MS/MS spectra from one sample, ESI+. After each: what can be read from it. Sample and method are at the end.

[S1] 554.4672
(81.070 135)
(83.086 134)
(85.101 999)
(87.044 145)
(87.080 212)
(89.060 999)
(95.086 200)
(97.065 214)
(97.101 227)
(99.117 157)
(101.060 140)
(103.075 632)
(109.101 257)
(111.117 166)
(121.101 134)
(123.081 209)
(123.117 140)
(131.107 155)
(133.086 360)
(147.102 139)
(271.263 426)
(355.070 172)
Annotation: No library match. Formula: undetermined. Fragments with one fitting formula: 147.102 C7H15O3+, 133.086 C6H13O3+, 131.107 C7H15O2+, 123.117 C9H15+, 121.101 C9H13+, 111.117 C8H15+, 109.101 C8H13+, 103.075 C5H11O2+, 101.060 C5H9O2+, 99.117 C7H15+, 97.101 C7H13+, 97.065 C6H9O+, 95.086 C7H11+, 89.060 C4H9O2+, 87.080 C5H11O+, 87.044 C4H7O2+, 85.101 C6H13+, 83.086 C6H11+, 81.070 C6H9+. Possible markers: 133.086 (polyethylene glycol unit), 89.060 (polyethylene glycol unit). tR 345 s.

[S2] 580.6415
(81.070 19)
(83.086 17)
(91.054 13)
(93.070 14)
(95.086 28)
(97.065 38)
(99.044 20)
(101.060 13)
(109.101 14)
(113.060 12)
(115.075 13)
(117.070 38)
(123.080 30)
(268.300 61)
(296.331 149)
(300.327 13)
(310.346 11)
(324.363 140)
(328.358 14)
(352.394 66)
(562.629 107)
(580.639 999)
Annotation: Likely formula C39H81NO ([M+H]+, ion C39H82NO+). tR 346 s.
Peak formulas, by exact mass: m/z 81.070 C6H9+; m/z 83.086 C6H11+; m/z 95.086 C7H11+; m/z 109.101 C8H13+; m/z 268.300 C18H38N+; m/z 296.331 C20H42N+; m/z 300.327 C19H42NO+; m/z 310.346 C21H44N+; m/z 324.363 C22H46N+; m/z 328.358 C21H46NO+; m/z 352.394 C24H50N+; m/z 562.629 C39H80N+ (H2O lost); m/z 580.639 precursor

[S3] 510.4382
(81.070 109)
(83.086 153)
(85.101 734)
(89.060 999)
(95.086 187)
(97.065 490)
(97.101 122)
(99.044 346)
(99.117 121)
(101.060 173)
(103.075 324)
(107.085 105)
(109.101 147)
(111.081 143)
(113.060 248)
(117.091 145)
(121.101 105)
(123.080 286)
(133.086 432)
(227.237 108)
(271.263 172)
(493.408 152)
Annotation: Tentatively CCCCCCCCCCCCCCCOCCOCCOCCOCCOCCOCCO or a related isomer (C27H56O7, [M+NH4]+). Class: Organooxygen compounds. tR 348 s.
Structure candidates for C27H56O7 [M+NH4]+, most likely first: CCCCCCCCCCCCCCCOCCOCCOCCOCCOCCOCCO 0.29; CCCCCCCCCCCCOCC(C)OCC(C)OCC(C)OCCOCCOCCO 0.08; CCCCCCCCCCCCCOCCOCCOCCOCCOCCOCCOCC 0.04; none of these 0.59
Peak formulas, by exact mass: m/z 81.070 C6H9+; m/z 83.086 C6H11+; m/z 85.101 C6H13+; m/z 95.086 C7H11+; m/z 97.065 C6H9O+; m/z 97.101 C7H13+; m/z 99.044 C5H7O2+; m/z 99.117 C7H15+; m/z 101.060 C5H9O2+; m/z 103.075 C5H11O2+; m/z 107.085 C8H11+; m/z 109.101 C8H13+; m/z 111.081 C7H11O+; m/z 113.060 C6H9O2+; m/z 117.091 C6H13O2+; m/z 121.101 C9H13+; m/z 227.237 C15H31O+; m/z 271.263 C17H35O2+

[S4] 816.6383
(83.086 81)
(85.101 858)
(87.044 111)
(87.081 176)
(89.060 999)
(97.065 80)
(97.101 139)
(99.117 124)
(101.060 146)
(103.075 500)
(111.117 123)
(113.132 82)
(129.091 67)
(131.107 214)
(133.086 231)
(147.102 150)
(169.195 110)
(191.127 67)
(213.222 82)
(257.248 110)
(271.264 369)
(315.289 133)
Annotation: Tentatively CCCCCCCCCCCCCOCCOCCOCCOCCOCCOCCOCCOCCOCCOCCOCCOCCOCCCCC or a related isomer (C42H86O13, [M+NH4]+). tR 355 s.
Peak formulas, by exact mass: m/z 83.086 C6H11+; m/z 85.101 C6H13+; m/z 87.044 C4H7O2+; m/z 87.081 C5H11O+; m/z 89.060 C4H9O2+; m/z 97.065 C6H9O+; m/z 97.101 C7H13+; m/z 99.117 C7H15+; m/z 101.060 C5H9O2+; m/z 103.075 C5H11O2+; m/z 111.117 C8H15+; m/z 113.132 C8H17+; m/z 129.091 C7H13O2+; m/z 131.107 C7H15O2+; m/z 133.086 C6H13O3+; m/z 147.102 C7H15O3+; m/z 169.195 C12H25+; m/z 191.127 C9H19O4+; m/z 213.222 C14H29O+; m/z 257.248 C16H33O2+; m/z 271.264 C17H35O2+; m/z 315.289 C19H39O3+

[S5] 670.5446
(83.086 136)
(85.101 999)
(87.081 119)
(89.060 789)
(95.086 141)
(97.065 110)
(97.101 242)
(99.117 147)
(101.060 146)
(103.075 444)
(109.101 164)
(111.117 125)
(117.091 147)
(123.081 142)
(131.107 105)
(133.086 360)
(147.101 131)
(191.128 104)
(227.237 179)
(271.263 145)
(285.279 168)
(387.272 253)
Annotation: Tentatively CCCCCCCCCCCCOCC(C)OCC(C)OCC(C)OCC(C)OCC(C)OCCOCCOCCOCCO or a related isomer (C35H72O10, [M+NH4]+). Class: Organooxygen compounds. tR 357 s.
Peak formulas, by exact mass: m/z 83.086 C6H11+; m/z 85.101 C6H13+; m/z 87.081 C5H11O+; m/z 95.086 C7H11+; m/z 97.065 C6H9O+; m/z 97.101 C7H13+; m/z 99.117 C7H15+; m/z 101.060 C5H9O2+; m/z 103.075 C5H11O2+; m/z 109.101 C8H13+; m/z 111.117 C8H15+; m/z 117.091 C6H13O2+; m/z 131.107 C7H15O2+; m/z 147.101 C7H15O3+; m/z 191.128 C9H19O4+; m/z 227.237 C15H31O+; m/z 271.263 C17H35O2+; m/z 285.279 C18H37O2+

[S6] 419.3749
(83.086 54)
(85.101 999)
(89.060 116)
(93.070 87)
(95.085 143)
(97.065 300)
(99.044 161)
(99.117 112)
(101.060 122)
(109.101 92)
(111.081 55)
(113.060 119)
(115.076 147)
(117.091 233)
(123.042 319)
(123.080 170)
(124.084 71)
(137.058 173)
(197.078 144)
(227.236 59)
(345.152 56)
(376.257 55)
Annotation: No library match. Formula: undetermined. Fragments with one fitting formula: 117.091 C6H13O2+, 115.076 C6H11O2+, 113.060 C6H9O2+, 111.081 C7H11O+, 109.101 C8H13+, 101.060 C5H9O2+, 99.117 C7H15+, 99.044 C5H7O2+, 97.065 C6H9O+, 95.085 C7H11+, 93.070 C7H9+, 89.060 C4H9O2+, 85.101 C6H13+, 83.086 C6H11+. tR 357 s.

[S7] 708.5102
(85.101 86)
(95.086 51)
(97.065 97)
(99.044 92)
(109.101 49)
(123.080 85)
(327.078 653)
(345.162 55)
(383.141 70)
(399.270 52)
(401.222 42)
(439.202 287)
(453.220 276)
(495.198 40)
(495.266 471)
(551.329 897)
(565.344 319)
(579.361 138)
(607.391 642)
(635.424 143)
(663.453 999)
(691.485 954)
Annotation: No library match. Formula: undetermined. Losses from the precursor: NH3 to 691.485, C2H7N to 663.453. Fragments with one fitting formula: 99.044 C5H7O2+, 97.065 C6H9O+, 95.086 C7H11+, 85.101 C6H13+. tR 360 s.

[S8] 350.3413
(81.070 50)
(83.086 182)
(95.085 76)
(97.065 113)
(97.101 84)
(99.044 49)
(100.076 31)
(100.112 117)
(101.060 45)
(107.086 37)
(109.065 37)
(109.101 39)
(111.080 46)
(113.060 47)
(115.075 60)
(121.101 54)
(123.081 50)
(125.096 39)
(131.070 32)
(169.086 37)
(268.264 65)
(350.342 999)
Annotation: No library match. Tentative formulas, best first: C23H44NO+ 0.35. Fragments with one fitting formula: 131.070 C6H11O3+, 125.096 C8H13O+, 121.101 C9H13+, 115.075 C6H11O2+, 113.060 C6H9O2+, 111.080 C7H11O+, 109.101 C8H13+, 109.065 C7H9O+, 107.086 C8H11+, 101.060 C5H9O2+, 100.112 C6H14N+, 100.076 C5H10NO+, 99.044 C5H7O2+, 97.101 C7H13+, 97.065 C6H9O+, 95.085 C7H11+, 83.086 C6H11+, 81.070 C6H9+. tR 360 s.

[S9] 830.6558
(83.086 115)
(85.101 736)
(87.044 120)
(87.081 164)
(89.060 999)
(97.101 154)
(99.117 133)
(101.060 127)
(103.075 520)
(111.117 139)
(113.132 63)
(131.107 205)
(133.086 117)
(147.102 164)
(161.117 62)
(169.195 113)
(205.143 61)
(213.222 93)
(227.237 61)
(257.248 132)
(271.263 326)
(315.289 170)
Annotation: Likely formula C43H88O13 ([M+NH4]+, ion C43H92NO13+). Class: Organooxygen compounds. tR 361 s.
Peak formulas, by exact mass: m/z 83.086 C6H11+; m/z 85.101 C6H13+; m/z 87.044 C4H7O2+; m/z 87.081 C5H11O+; m/z 89.060 C4H9O2+; m/z 97.101 C7H13+; m/z 99.117 C7H15+; m/z 101.060 C5H9O2+; m/z 103.075 C5H11O2+; m/z 111.117 C8H15+; m/z 113.132 C8H17+; m/z 131.107 C7H15O2+; m/z 133.086 C6H13O3+; m/z 147.102 C7H15O3+; m/z 161.117 C8H17O3+; m/z 169.195 C12H25+; m/z 205.143 C10H21O4+; m/z 213.222 C14H29O+; m/z 227.237 C15H31O+; m/z 257.248 C16H33O2+; m/z 271.263 C17H35O2+; m/z 315.289 C19H39O3+

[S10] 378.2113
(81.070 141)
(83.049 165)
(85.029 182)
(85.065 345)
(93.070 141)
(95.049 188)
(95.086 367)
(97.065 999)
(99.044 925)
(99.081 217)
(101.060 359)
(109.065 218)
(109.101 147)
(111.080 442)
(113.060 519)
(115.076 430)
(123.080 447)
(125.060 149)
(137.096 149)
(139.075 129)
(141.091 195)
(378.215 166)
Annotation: The ion is C17H32NO8+. A better scan would help confirm this. tR 366 s.
Structure candidates for C17H28O8 [M+NH4]+, most likely first: C(OCC(COCC1CO1)(COCC1CO1)COCC1CO1)C1CO1 0.20; none of these 0.80
Peak formulas, by exact mass: m/z 81.070 C6H9+; m/z 83.049 C5H7O+; m/z 85.029 C4H5O2+; m/z 85.065 C5H9O+; m/z 93.070 C7H9+; m/z 95.049 C6H7O+; m/z 95.086 C7H11+; m/z 97.065 C6H9O+; m/z 99.044 C5H7O2+; m/z 99.081 C6H11O+; m/z 101.060 C5H9O2+; m/z 109.065 C7H9O+; m/z 109.101 C8H13+; m/z 111.080 C7H11O+; m/z 113.060 C6H9O2+; m/z 115.076 C6H11O2+; m/z 125.060 C7H9O2+; m/z 137.096 C9H13O+; m/z 139.075 C8H11O2+; m/z 141.091 C8H13O2+; m/z 378.215 precursor

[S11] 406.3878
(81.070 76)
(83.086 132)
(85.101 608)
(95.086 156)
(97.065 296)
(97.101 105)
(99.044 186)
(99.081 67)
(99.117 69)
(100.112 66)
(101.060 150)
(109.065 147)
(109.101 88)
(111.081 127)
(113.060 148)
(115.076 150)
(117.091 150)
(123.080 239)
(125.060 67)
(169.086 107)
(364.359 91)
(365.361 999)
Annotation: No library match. Formula: undetermined. Fragments with one fitting formula: 169.086 C9H13O3+, 125.060 C7H9O2+, 117.091 C6H13O2+, 115.076 C6H11O2+, 113.060 C6H9O2+, 111.081 C7H11O+, 109.101 C8H13+, 109.065 C7H9O+, 101.060 C5H9O2+, 100.112 C6H14N+, 99.117 C7H15+, 99.081 C6H11O+, 99.044 C5H7O2+, 97.101 C7H13+, 97.065 C6H9O+, 95.086 C7H11+, 85.101 C6H13+, 83.086 C6H11+, 81.070 C6H9+. tR 367 s.

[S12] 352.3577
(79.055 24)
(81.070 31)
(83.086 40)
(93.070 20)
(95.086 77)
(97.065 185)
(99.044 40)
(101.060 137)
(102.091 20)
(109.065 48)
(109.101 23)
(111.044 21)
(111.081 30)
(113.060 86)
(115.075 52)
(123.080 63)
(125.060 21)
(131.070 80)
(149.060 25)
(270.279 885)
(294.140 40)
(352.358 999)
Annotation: Best ion formula, uncertain: C23H46NO+. tR 376 s.
Peak formulas, by exact mass: m/z 83.086 C6H11+; m/z 95.086 C7H11+; m/z 97.065 C6H9O+; m/z 109.065 C7H9O+; m/z 270.279 C17H36NO+ (C6H10 lost); m/z 352.358 precursor

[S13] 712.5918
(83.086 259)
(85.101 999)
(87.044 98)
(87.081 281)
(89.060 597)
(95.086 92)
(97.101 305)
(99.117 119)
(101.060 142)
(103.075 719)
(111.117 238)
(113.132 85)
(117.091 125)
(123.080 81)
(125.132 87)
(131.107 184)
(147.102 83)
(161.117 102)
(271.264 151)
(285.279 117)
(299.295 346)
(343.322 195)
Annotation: Best ion formula, uncertain: C38H82NO10+. tR 378 s.
Structure candidates for C38H78O10 [M+NH4]+, most likely first: CCCCCCCCCCCCCCOCC(C)OCC(C)OCC(C)OCC(C)OCC(C)OCC(C)OCCOCCOCCO 0.17; none of these 0.83
Peak formulas, by exact mass: m/z 83.086 C6H11+; m/z 85.101 C6H13+; m/z 87.044 C4H7O2+; m/z 87.081 C5H11O+; m/z 95.086 C7H11+; m/z 97.101 C7H13+; m/z 99.117 C7H15+; m/z 101.060 C5H9O2+; m/z 103.075 C5H11O2+; m/z 111.117 C8H15+; m/z 113.132 C8H17+; m/z 117.091 C6H13O2+; m/z 125.132 C9H17+; m/z 131.107 C7H15O2+; m/z 147.102 C7H15O3+; m/z 161.117 C8H17O3+; m/z 271.264 C17H35O2+; m/z 285.279 C18H37O2+; m/z 299.295 C19H39O2+

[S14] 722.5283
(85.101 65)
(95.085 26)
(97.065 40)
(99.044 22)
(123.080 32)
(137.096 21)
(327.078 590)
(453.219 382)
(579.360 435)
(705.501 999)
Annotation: Best ion formula, uncertain: C45H73NO4P+. tR 388 s.
Structure candidates for C45H69O4P [M+NH4]+, most likely first: tris(4-nonylphenyl) phosphate, CCCCCCCCCc1ccc(OP(=O)(Oc2ccc(CCCCCCCCC)cc2)Oc2ccc(CCCCCCCCC)cc2)cc1 0.20; tris(2-nonylphenyl) phosphate, CCCCCCCCCc1ccccc1OP(=O)(Oc1ccccc1CCCCCCCCC)Oc1ccccc1CCCCCCCCC 0.05; (3-nonylphenyl) bis(4-nonylphenyl) phosphate, CCCCCCCCCc1ccc(OP(=O)(Oc2ccc(CCCCCCCCC)cc2)Oc2cccc(CCCCCCCCC)c2)cc1 0.03; CC(C)CCCCCCc1ccc(OP(=O)(Oc2ccc(CCCCCCC(C)C)cc2)Oc2ccc(CCCCCCC(C)C)cc2)cc1 (in silico) 0.03; none of these 0.69
Peak formulas, by exact mass: m/z 85.101 C6H13+; m/z 327.078 C18H16O4P+; m/z 453.219 C27H34O4P+; m/z 579.360 C36H52O4P+ (C9H21N lost); m/z 705.501 C45H70O4P+ (NH3 lost)

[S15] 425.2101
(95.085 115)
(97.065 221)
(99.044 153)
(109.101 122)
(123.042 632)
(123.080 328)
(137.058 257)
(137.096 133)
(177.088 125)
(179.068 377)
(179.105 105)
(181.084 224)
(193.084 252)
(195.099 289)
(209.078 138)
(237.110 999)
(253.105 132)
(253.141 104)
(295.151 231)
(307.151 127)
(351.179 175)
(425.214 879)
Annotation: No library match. Formula: undetermined. Fragments with one fitting formula: 137.096 C9H13O+, 109.101 C8H13+, 99.044 C5H7O2+, 97.065 C6H9O+, 95.085 C7H11+. tR 403 s.

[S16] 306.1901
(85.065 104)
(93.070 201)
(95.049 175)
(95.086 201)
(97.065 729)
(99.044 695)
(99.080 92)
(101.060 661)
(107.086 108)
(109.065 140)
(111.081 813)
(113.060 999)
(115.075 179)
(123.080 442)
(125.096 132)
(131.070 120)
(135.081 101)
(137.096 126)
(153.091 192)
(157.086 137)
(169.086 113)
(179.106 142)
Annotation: Likely formula C14H24O6 ([M+NH4]+, ion C14H28NO6+). tR 410 s.
Peak formulas, by exact mass: m/z 85.065 C5H9O+; m/z 93.070 C7H9+; m/z 95.049 C6H7O+; m/z 95.086 C7H11+; m/z 97.065 C6H9O+; m/z 99.044 C5H7O2+; m/z 99.080 C6H11O+; m/z 101.060 C5H9O2+; m/z 107.086 C8H11+ (C6H17NO6 lost); m/z 109.065 C7H9O+ (C7H19NO5 lost); m/z 111.081 C7H11O+ (C7H17NO5 lost); m/z 113.060 C6H9O2+ (C8H19NO4 lost); m/z 115.075 C6H11O2+ (C8H17NO4 lost); m/z 125.096 C8H13O+ (C6H15NO5 lost); m/z 131.070 C6H11O3+ (C8H17NO3 lost); m/z 135.081 C9H11O+ (C5H17NO5 lost); m/z 137.096 C9H13O+ (C5H15NO5 lost); m/z 153.091 C9H13O2+ (C5H15NO4 lost); m/z 157.086 C8H13O3+ (C6H15NO3 lost); m/z 179.106 C11H15O2+ (C3H13NO4 lost)

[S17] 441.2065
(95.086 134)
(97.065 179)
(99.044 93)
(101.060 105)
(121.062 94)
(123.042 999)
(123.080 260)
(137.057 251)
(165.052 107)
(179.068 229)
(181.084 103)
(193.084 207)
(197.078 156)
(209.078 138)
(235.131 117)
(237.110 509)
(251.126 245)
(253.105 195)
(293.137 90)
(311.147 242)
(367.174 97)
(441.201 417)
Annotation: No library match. Formula: undetermined. Fragments with one fitting formula: 101.060 C5H9O2+, 99.044 C5H7O2+, 97.065 C6H9O+, 95.086 C7H11+. tR 411 s.

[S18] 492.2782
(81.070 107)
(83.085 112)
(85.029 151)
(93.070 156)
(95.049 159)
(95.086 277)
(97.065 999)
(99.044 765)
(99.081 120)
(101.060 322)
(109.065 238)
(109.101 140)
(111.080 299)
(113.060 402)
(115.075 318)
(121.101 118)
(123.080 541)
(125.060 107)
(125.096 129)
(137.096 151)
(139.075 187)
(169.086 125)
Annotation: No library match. Tentative formulas, best first: C27H42NO5S+ 0.88. Assuming C27H42NO5S+: peaks explained: 169.086 C9H13O3+, 139.075 C8H11O2+, 137.096 C9H13O+, 125.096 C8H13O+, 125.060 C7H9O2+, 121.101 C9H13+, 115.075 C6H11O2+, 113.060 C6H9O2+, 111.080 C7H11O+, 109.101 C8H13+, 109.065 C7H9O+, 101.060 C5H9O2+, 99.081 C6H11O+, 99.044 C5H7O2+, 97.065 C6H9O+, 95.086 C7H11+, 95.049 C6H7O+, 93.070 C7H9+, 85.029 C4H5O2+, 83.085 C6H11+, 81.070 C6H9+. tR 412 s.

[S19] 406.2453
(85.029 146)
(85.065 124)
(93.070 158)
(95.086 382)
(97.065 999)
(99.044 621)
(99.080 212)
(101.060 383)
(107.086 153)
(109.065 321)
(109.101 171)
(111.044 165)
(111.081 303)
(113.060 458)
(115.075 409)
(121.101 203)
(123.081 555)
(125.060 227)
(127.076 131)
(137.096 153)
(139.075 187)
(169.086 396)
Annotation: Likely formula C19H32O8 ([M+NH4]+, ion C19H36NO8+). tR 414 s.
Peak formulas, by exact mass: m/z 85.029 C4H5O2+; m/z 85.065 C5H9O+; m/z 93.070 C7H9+; m/z 95.086 C7H11+; m/z 97.065 C6H9O+; m/z 99.044 C5H7O2+; m/z 99.080 C6H11O+; m/z 101.060 C5H9O2+; m/z 107.086 C8H11+; m/z 109.065 C7H9O+; m/z 109.101 C8H13+; m/z 111.044 C6H7O2+; m/z 111.081 C7H11O+; m/z 113.060 C6H9O2+; m/z 115.075 C6H11O2+; m/z 121.101 C9H13+; m/z 125.060 C7H9O2+; m/z 127.076 C7H11O2+; m/z 137.096 C9H13O+; m/z 139.075 C8H11O2+; m/z 169.086 C9H13O3+

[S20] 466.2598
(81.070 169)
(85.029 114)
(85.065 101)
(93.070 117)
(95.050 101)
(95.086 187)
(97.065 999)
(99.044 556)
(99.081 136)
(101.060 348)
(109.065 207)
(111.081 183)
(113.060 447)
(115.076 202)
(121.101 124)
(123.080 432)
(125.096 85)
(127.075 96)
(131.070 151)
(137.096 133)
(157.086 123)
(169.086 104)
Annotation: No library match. Tentative formulas, best first: C28H36NO5+ 0.56. Top candidate: [M+H]+ of C28H35NO5. Assuming C28H36NO5+: fragments: 169.086 C9H13O3+, 157.086 C8H13O3+, 137.096 C9H13O+, 131.070 C6H11O3+, 127.075 C7H11O2+, 125.096 C8H13O+, 121.101 C9H13+, 115.076 C6H11O2+, 113.060 C6H9O2+, 111.081 C7H11O+, 109.065 C7H9O+, 101.060 C5H9O2+, 99.081 C6H11O+, 99.044 C5H7O2+, 97.065 C6H9O+, 95.086 C7H11+, 95.050 C6H7O+, 93.070 C7H9+, 85.065 C5H9O+, 85.029 C4H5O2+, 81.070 C6H9+. tR 416 s.

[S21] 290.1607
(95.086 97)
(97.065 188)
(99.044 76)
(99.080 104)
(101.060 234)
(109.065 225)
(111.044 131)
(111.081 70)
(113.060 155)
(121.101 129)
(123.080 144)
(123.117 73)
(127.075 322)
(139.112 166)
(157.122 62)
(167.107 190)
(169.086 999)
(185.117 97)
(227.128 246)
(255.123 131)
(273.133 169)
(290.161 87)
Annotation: Likely formula C13H20O6 ([M+NH4]+, ion C13H24NO6+). tR 421 s.
Structure candidates for C13H20O6 [M+NH4]+, most likely first: 6,8-dioxotridecanedioic acid, O=C(O)CCCCC(=O)CC(=O)CCCCC(=O)O 0.05; CCC1CC(=O)OC(C)CC(=O)OC(C)CC(=O)O1 0.03; CC(C)(CC(=O)CC(=O)CC(C)(C)C(=O)O)C(=O)O (in silico) 0.03; none of these 0.89
Peak formulas, by exact mass: m/z 95.086 C7H11+ (C6H13NO6 lost); m/z 97.065 C6H9O+ (C7H15NO5 lost); m/z 99.044 C5H7O2+ (C8H17NO4 lost); m/z 99.080 C6H11O+ (C7H13NO5 lost); m/z 101.060 C5H9O2+ (C8H15NO4 lost); m/z 109.065 C7H9O+ (C6H15NO5 lost); m/z 111.044 C6H7O2+ (C7H17NO4 lost); m/z 111.081 C7H11O+ (C6H13NO5 lost); m/z 113.060 C6H9O2+ (C7H15NO4 lost); m/z 121.101 C9H13+ (C4H11NO6 lost); m/z 123.117 C9H15+ (C4H9NO6 lost); m/z 127.075 C7H11O2+ (C6H13NO4 lost); m/z 139.112 C9H15O+ (C4H9NO5 lost); m/z 157.122 C9H17O2+ (C4H7NO4 lost); m/z 167.107 C10H15O2+ (C3H9NO4 lost); m/z 169.086 C9H13O3+ (C4H11NO3 lost); m/z 185.117 C10H17O3+ (C3H7NO3 lost); m/z 227.128 C12H19O4+ (CH5NO2 lost); m/z 255.123 C13H19O5+ (H2O + NH3 lost); m/z 273.133 C13H21O6+ (NH3 lost); m/z 290.161 precursor

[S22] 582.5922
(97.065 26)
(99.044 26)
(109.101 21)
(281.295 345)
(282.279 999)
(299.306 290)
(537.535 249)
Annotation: Tentatively N-[2-(hexadecanoylamino)ethyl]octadecanamide, CCCCCCCCCCCCCCCCCC(=O)NCCNC(=O)CCCCCCCCCCCCCCC or a related isomer (C36H72N2O2, [M+NH4]+). tR 431 s.
Structure candidates for C36H72N2O2 [M+NH4]+, most likely first: N-[2-(hexadecanoylamino)ethyl]octadecanamide, CCCCCCCCCCCCCCCCCC(=O)NCCNC(=O)CCCCCCCCCCCCCCC 0.64; none of these 0.36
Peak formulas, by exact mass: m/z 281.295 C18H37N2+; m/z 282.279 C18H36NO+; m/z 299.306 C18H39N2O+; m/z 537.535 C34H69N2O2+ (C2H7N lost)

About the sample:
Organism or sample type: Marinobacter
Instrument: Q Exactive
Preparation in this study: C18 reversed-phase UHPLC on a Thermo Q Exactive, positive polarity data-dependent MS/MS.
Study design: Small molecules were examined in the inhibitory zone of Marinobacter cultures. Cultures appear to be grown with and without 3 mM iron, with A and B series replicates, and compared by LC-MS/MS.
Treatment: iron 3 mM
Title: Bacterial inhibitory zone exp 20190118
Tags: bacteria
MassIVE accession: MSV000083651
